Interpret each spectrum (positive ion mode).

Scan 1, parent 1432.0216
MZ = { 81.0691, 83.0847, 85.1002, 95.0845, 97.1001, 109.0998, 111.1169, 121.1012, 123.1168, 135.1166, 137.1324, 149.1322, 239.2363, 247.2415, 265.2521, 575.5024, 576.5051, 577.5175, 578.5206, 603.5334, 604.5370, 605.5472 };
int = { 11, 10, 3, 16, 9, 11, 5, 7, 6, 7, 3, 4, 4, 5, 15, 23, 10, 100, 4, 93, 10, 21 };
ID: Ion formula probably C79H149O17P2+. This ion alone may not settle the call. Much of the strong signal is not assigned to this ion. tR 17.2 min. Energy setting: 25.

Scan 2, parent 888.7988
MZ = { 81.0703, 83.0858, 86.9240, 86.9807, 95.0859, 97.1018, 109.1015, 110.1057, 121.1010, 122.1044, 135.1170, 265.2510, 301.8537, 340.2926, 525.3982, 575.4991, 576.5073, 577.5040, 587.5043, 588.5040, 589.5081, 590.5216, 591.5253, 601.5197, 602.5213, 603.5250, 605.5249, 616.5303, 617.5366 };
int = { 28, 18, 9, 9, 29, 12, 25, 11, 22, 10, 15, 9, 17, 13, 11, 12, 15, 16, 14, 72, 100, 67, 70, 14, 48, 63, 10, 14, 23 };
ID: Ion formula C56H106NO6+; adduct and structure open. tR 17.2 min. Energy setting: 25.

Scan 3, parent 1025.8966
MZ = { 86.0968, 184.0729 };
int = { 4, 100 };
annotation = ["", "C5H15NO4P+"]
ID: Tentatively CCCCCCCCCCCCC=CC(OC(=O)CCCCCCCCCCCCCCCCCCCCC)C(COP(=O)(O)OCC[N+](C)(C)C)NC(=O)CCCCCCCCCCCCCCCC or a related isomer (C61H121N2O7P, [M+H]+). (p = 0.51). tR 17.2 min. Energy setting: 25.

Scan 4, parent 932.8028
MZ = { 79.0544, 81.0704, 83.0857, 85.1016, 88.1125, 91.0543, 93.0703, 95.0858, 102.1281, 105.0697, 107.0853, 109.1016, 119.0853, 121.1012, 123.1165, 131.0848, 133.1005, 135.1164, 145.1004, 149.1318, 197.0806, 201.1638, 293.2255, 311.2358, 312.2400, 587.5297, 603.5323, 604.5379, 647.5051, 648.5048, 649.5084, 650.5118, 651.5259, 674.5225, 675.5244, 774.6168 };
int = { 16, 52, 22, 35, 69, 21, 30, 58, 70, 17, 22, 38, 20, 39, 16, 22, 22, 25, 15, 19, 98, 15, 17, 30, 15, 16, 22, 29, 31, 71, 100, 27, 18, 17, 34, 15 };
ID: By mass alone: 135.1164 C10H15+, 123.1165 C9H15+, 121.1012 C9H13+, 119.0853 C9H11+, 109.1016 C8H13+, 107.0853 C8H11+, 105.0697 C8H9+, 102.1281 C6H16N+, 95.0858 C7H11+, 93.0703 C7H9+, 91.0543 C7H7+, 88.1125 C5H14N+, 85.1016 C6H13+, 83.0857 C6H11+, 81.0704 C6H9+, 79.0544 C6H7+. Often a marker: 91.0543 (benzyl or tropylium); isomers are possible. tR 17.2 min. Energy setting: 25.

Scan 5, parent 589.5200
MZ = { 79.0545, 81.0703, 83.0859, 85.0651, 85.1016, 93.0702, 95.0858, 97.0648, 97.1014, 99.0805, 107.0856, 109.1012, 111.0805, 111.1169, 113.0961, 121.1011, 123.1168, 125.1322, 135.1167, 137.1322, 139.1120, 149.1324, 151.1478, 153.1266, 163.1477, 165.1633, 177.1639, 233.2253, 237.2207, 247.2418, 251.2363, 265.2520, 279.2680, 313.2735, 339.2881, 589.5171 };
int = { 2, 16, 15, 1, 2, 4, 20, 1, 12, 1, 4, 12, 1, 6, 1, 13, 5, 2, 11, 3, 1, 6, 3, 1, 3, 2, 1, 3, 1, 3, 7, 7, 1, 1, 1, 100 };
annotation = ["C6H7+", "C6H9+", "C6H11+", "C5H9O+", "C6H13+", "C7H9+", "C7H11+", "C6H9O+", "C7H13+", "C6H11O+", "C8H11+", "C8H13+", "C7H11O+", "C8H15+", "C7H13O+", "C9H13+", "C9H15+", "C9H17+", "C10H15+", "C10H17+", "C9H15O+", "C11H17+", "C11H19+", "C10H17O+", "C12H19+", "C12H21+", "C13H21+", "", "C16H29O+", "C18H31+", "C17H31O+", "C18H33O+", "C19H35O+", "C19H37O3+", "", "C38H69O4+ precursor"]
ID: Ion formula probably C38H69O4+. tR 17.2 min. Energy setting: 25.

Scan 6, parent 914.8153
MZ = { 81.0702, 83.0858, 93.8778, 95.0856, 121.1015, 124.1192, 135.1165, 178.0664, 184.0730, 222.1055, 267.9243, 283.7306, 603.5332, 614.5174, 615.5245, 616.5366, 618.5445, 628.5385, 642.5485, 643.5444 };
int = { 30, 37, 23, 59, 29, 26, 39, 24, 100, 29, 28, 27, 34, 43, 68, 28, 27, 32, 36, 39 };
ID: By mass alone: 135.1165 C10H15+, 121.1015 C9H13+, 95.0856 C7H11+, 83.0858 C6H11+, 81.0702 C6H9+. tR 17.2 min. Energy setting: 25.

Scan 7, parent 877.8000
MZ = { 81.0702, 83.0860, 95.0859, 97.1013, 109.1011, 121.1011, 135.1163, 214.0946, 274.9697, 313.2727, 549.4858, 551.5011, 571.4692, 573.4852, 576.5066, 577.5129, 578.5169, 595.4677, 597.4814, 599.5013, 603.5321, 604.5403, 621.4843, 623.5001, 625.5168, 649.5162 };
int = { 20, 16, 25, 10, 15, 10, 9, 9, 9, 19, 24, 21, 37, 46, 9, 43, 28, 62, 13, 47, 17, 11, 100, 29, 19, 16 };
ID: By mass alone: 121.1011 C9H13+, 109.1011 C8H13+, 97.1013 C7H13+, 95.0859 C7H11+, 83.0860 C6H11+, 81.0702 C6H9+. The spectrum may be mixed. tR 17.2 min. Energy setting: 25.

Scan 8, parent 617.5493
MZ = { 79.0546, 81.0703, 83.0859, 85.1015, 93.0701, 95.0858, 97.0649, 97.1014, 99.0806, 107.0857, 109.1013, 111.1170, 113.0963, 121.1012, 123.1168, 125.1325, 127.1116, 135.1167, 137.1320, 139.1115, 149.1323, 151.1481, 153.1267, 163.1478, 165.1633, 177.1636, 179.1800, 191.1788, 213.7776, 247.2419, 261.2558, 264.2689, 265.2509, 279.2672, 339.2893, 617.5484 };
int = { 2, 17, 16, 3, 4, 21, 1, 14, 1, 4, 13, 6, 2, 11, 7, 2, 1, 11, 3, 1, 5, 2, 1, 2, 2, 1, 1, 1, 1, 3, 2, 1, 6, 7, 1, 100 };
annotation = ["C6H7+", "C6H9+", "C6H11+", "C6H13+", "C7H9+", "C7H11+", "C6H9O+", "C7H13+", "C6H11O+", "C8H11+", "C8H13+", "C8H15+", "C7H13O+", "C9H13+", "C9H15+", "C9H17+", "C8H15O+", "C10H15+", "C10H17+", "C9H15O+", "C11H17+", "C11H19+", "C10H17O+", "C12H19+", "C12H21+", "C13H21+", "C13H23+", "C14H23+", "", "C18H31+", "", "", "", "", "C21H39O3+", "C40H73O4+ precursor"]
ID: Ion formula probably C40H73O4+. tR 17.2 min. Energy setting: 25.

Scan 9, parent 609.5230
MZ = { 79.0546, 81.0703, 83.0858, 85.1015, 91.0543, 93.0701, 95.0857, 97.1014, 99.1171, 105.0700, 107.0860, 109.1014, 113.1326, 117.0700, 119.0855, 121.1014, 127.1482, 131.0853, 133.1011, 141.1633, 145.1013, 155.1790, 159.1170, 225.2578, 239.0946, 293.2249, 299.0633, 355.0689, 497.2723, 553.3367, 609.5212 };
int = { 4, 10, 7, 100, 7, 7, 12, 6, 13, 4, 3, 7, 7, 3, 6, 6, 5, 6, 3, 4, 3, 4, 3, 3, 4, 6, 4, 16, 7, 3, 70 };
annotation = ["C6H7+", "C6H9+", "C6H11+", "C6H13+", "C7H7+", "C7H9+", "C7H11+", "C7H13+", "C7H15+", "C8H9+", "", "C8H13+", "C8H17+", "", "C9H11+", "C9H13+", "C9H19+", "C10H11+", "", "", "", "", "", "", "", "", "", "", "", "", "C41H69O3+ precursor"]
ID: Ion formula probably C41H69O3+. This ion alone may not settle the call. (p = 0.51). tR 17.2 min. Energy setting: 25.

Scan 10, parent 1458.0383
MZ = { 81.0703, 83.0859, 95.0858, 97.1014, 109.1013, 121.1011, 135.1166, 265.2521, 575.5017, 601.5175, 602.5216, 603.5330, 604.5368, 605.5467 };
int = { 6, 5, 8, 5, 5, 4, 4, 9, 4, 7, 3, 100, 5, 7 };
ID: Ion formula C81H151O17P2+; adduct and structure open. Much of the strong signal is not assigned to this ion. tR 17.2 min. Energy setting: 25.

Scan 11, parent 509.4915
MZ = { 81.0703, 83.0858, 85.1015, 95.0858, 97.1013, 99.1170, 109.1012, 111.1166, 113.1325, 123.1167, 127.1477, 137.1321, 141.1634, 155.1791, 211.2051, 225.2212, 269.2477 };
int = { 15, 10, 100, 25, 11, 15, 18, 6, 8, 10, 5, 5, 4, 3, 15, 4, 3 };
annotation = ["C6H9+", "C6H11+", "C6H13+", "C7H11+", "C7H13+", "C7H15+", "C8H13+", "C8H15+", "C8H17+", "C9H15+", "C9H19+", "C10H17+", "C10H21+", "", "C14H27O+", "", ""]
ID: Ion formula probably C33H65O3+. tR 17.2 min. Energy setting: 25.

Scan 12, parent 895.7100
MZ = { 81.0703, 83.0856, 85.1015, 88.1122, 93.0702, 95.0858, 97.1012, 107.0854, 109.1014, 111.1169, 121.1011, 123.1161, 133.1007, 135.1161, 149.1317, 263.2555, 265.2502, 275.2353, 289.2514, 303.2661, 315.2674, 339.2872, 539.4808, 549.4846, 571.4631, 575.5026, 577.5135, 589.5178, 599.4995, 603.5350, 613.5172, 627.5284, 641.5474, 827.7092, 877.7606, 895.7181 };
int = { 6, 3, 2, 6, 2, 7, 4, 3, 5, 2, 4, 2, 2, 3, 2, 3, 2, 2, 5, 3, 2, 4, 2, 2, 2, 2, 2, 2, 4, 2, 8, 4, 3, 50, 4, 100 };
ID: By mass alone: 121.1011 C9H13+, 109.1014 C8H13+, 107.0854 C8H11+, 97.1012 C7H13+, 95.0858 C7H11+, 88.1122 C5H14N+, 83.0856 C6H11+, 81.0703 C6H9+. tR 17.2 min. Energy setting: 25.

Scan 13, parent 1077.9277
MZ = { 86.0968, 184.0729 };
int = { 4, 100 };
annotation = ["C5H12N+", "C5H15NO4P+"]
ID: Ion formula probably C65H126N2O7P+. (p = 0.64). tR 17.2 min. Energy setting: 25.

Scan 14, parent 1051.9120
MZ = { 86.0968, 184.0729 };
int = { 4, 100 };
annotation = ["C5H12N+", "C5H15NO4P+"]
ID: Likely formula C63H120NO7P ([M+NH4]+, ion C63H124N2O7P+). (p = 0.72). tR 17.2 min. Energy setting: 25.
Possible structures for C63H123N2O7P [M+H]+ (probability): CCCCCCCCC=CCCCCCCCCCCCCCC(=O)OC(C=CCCCCCCCCCCCCC)C(COP(=O)([O-])OCC[N+](C)(C)C)NC(=O)CCCCCCCCCCCCCCC, p=6%; CCCCCCCCC=CCCCCCCCCCCCC(=O)OC(C=CCCCCCCCCCCCCC)C(COP(=O)([O-])OCC[N+](C)(C)C)NC(=O)CCCCCCCCCCCCCCCCC, p=4%; other, p=90%

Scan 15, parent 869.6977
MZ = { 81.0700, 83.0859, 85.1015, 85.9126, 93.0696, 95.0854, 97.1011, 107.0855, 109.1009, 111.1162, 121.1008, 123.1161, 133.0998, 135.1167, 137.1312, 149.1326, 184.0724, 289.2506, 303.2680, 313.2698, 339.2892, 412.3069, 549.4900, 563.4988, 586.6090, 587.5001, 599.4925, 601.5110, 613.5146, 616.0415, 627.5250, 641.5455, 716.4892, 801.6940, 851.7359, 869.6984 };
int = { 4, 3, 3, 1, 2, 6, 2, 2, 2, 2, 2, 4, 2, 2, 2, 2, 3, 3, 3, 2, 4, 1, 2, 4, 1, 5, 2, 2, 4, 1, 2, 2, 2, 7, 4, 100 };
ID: By mass alone: 149.1326 C11H17+, 135.1167 C10H15+, 121.1008 C9H13+, 109.1009 C8H13+, 107.0855 C8H11+, 97.1011 C7H13+, 95.0854 C7H11+, 93.0696 C7H9+, 85.1015 C6H13+, 83.0859 C6H11+, 81.0700 C6H9+. tR 17.2 min. Energy setting: 25.

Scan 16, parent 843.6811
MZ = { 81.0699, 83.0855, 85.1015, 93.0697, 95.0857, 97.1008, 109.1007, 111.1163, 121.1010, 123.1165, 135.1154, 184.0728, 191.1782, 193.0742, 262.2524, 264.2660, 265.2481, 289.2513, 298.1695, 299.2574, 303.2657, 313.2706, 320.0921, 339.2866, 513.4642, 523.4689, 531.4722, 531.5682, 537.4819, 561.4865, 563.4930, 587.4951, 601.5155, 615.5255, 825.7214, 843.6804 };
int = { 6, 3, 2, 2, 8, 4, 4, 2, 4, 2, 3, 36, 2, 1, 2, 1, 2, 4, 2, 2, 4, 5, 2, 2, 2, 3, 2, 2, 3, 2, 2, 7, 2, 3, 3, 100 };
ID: By mass alone: 123.1165 C9H15+, 121.1010 C9H13+, 109.1007 C8H13+, 97.1008 C7H13+, 95.0857 C7H11+, 85.1015 C6H13+, 83.0855 C6H11+, 81.0699 C6H9+. tR 17.2 min. Energy setting: 25.

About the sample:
Organism or sample type: Homo sapiens
MS platform: ABI Sciex 6600 TripleTOF
Strain: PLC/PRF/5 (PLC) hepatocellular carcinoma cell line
Genotype: circLARP2 knockout
Material: Cultured cells
Run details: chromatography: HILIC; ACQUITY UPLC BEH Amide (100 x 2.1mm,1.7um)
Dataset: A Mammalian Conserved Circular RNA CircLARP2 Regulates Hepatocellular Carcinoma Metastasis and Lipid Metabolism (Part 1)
